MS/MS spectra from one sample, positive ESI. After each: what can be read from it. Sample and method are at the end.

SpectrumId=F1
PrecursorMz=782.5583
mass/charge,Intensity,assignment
86.0940,1,
88.1016,1,
124.9988,3,
146.9801,5,C2H5NaO4P+
166.0568,2,
175.0417,1,
184.0720,100,
184.1249,2,
185.0745,6,
227.2374,2,
382.7530,1,
414.8873,2,
504.3554,1,
526.3312,2,
586.2932,1,
599.5012,9,
600.5125,2,
606.2936,1,
618.9129,2,
665.6815,2,
666.2918,1,
670.5072,1,
722.6860,1,
723.2918,1,
723.4827,6,C39H73NaO8P+ (loss of C3H9N)
724.5047,3,
780.5680,1,
782.5690,25,precursor
//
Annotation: Best ion formula, uncertain: C42H82NNaO8P+. Class: Glycerophospholipids. This ion alone may not settle the call. Eluted at 4.9 min.

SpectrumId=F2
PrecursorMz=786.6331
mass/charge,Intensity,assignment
124.9982,3,
184.0369,3,
184.0715,100,C5H15NO4P+
185.0747,6,
196.8622,2,
197.0762,1,
226.9539,2,
236.8519,2,
286.8529,2,
324.9125,2,
345.0350,1,
359.2913,1,
371.0982,2,
420.8852,2,
423.7689,2,
500.6797,1,
607.9795,1,
662.1735,1,
723.4896,2,
724.5029,2,
743.0556,2,
782.5624,2,
782.5825,2,
783.2001,2,
783.5663,2,
784.1862,2,
784.5771,2,
784.6575,2,
//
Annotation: Best ion formula, uncertain: C45H89NO7P+. Eluted at 7.3 min.

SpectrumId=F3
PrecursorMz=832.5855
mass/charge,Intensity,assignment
146.9797,21,C2H5NaO4P+
184.0739,16,
185.0749,3,
200.1534,3,
205.1202,3,
211.0954,4,
324.2961,3,
382.2310,3,
431.1727,3,
526.3278,3,
627.5282,5,
628.5402,3,
629.5453,6,
639.9731,3,
649.3912,3,
649.5119,30,
650.5140,21,
651.5309,12,
652.5348,8,
713.1013,3,
773.5085,42,C43H75NaO8P+ (loss of C3H9N)
774.5096,13,
775.5170,14,C43H77NaO8P+ (loss of C3H7N)
776.5261,5,
777.5276,4,
787.9437,4,
830.5724,4,
832.5845,100,precursor
//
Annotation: Best ion formula, uncertain: C46H84NNaO8P+. Class: Glycerophospholipids. Eluted at 5.8 min.

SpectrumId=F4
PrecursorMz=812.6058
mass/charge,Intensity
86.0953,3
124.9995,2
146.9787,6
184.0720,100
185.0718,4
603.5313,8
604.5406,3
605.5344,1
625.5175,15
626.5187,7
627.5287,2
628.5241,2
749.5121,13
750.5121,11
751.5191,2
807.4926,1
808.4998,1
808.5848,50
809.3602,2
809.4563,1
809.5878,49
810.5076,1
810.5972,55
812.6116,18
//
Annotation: Likely formula C46H86NO8P ([M+H]+, ion C46H87NO8P+). Eluted at 5.6 min.

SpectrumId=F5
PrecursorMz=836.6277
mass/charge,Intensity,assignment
134.9997,5,
139.8251,4,
146.9804,4,
184.0723,100,
185.0745,8,
239.2355,5,C16H31O+
292.9118,4,
354.8959,4,
417.0284,5,
444.2551,5,
504.1450,6,
554.7885,5,
575.4770,6,
575.5157,8,
577.5275,5,
614.2335,5,
622.0372,4,
647.2885,5,
650.5086,4,
655.5477,5,C38H81KO3P+ (loss of C9H11NO3)
723.5067,7,C40H77KO6P+ (loss of C7H15N)
782.5647,16,
832.5876,18,
833.4704,5,
833.5903,16,
833.6422,6,
834.5891,11,
836.6160,55,precursor
//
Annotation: Best ion formula, uncertain: C47H92KNO6P+. This ion alone may not settle the call. Eluted at 5.2 min.

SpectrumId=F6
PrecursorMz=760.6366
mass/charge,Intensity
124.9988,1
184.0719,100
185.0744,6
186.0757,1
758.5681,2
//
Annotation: Likely the lipid SM 38:1;O2 (C43H87N2O6P, [M+H]+). What was isolated is the M+1 isotope of that ion. Eluted at 5.6 min.

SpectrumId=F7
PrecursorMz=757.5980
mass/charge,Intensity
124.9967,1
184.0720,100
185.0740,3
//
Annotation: Best ion formula, uncertain: C43H83NO7P+. What was isolated is the M+1 isotope of that ion. Eluted at 5.3 min.

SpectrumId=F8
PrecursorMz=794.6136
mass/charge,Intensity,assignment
119.0878,3,
184.0408,3,
184.0704,100,
185.0734,11,
186.0763,11,
207.1007,4,C12H15O3+
295.1552,5,
338.1601,4,
344.7630,4,
357.1680,4,
362.9850,4,
425.2571,4,
487.2640,4,
527.3295,3,
545.0587,3,
562.8485,4,
577.5231,4,
589.5121,5,
619.4788,3,
628.9058,3,
679.5494,4,
711.3877,4,
719.8947,4,
763.2158,3,
782.5596,4,
787.6130,4,
790.6405,8,
794.6155,19,
//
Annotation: Best ion formula, uncertain: C46H85NO7P+. This scan alone may not settle the call. Eluted at 6.2 min.

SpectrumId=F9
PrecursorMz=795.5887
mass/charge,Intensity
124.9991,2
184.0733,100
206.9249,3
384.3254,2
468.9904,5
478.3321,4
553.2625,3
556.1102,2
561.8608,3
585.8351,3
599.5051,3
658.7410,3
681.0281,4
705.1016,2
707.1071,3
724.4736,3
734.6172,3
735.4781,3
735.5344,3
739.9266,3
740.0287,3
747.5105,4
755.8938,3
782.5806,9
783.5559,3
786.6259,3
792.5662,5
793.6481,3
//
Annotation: A weak lead: PS 35:0, C41H80NO10P, [M+NH4]+. Eluted at 5.3 min.

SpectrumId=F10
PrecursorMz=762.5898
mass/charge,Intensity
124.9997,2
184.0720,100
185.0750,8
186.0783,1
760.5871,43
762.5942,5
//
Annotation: A weak lead: PC 34:1, C42H82NO8P, [M+H]+. What was isolated is the M+2 isotope of that ion. Eluted at 5.5 min.

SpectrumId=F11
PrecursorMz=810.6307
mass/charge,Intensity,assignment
86.0936,2,
146.9813,14,C2H5NaO4P+
152.1502,1,
184.0723,100,
185.0737,5,
267.2637,1,
465.2228,2,
469.2594,1,
522.3540,1,
603.5367,7,C39H71O4+
604.5388,2,
605.5286,2,
625.5129,20,C34H74O7P+ (loss of C11H16NNa)
626.4311,1,
626.5196,9,
627.5361,2,
628.5366,1,
629.5406,1,
749.5120,25,
749.5842,1,
750.5157,11,
751.5275,3,
752.5293,1,
806.5645,1,
806.6157,1,
807.8276,1,
808.5839,84,
//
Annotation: Best ion formula, uncertain: C45H90NNaO7P+. This ion alone may not settle the call. Eluted at 5.7 min.

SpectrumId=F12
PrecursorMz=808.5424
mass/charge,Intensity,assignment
86.0978,2,
146.9809,25,
184.0728,100,C5H15NO4P+
185.0746,8,
192.1821,2,
245.2238,2,
465.2996,2,
469.2779,3,
499.9490,2,
506.3809,2,
524.2616,2,
603.5269,13,
604.5410,10,
625.5168,46,
626.5161,14,
627.5258,5,
749.4391,4,
749.5091,60,C43H74O8P+ (loss of C2H5NO)
750.2784,2,
750.4368,3,
750.5093,30,C42H73NO8P+ (loss of C3H6O)
751.0289,2,
751.5112,2,
759.5853,2,
805.5583,4,
805.6311,2,
806.0555,2,
806.5613,3,
//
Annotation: Best ion formula, uncertain: C45H79NO9P+. Eluted at 6.1 min.

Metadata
Organism or sample type: Homo sapiens
Mass spectrometer: maXis
Study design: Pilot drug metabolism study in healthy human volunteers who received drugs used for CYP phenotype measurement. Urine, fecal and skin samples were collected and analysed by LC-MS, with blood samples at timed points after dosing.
Project: DrugMetabolism
Tags: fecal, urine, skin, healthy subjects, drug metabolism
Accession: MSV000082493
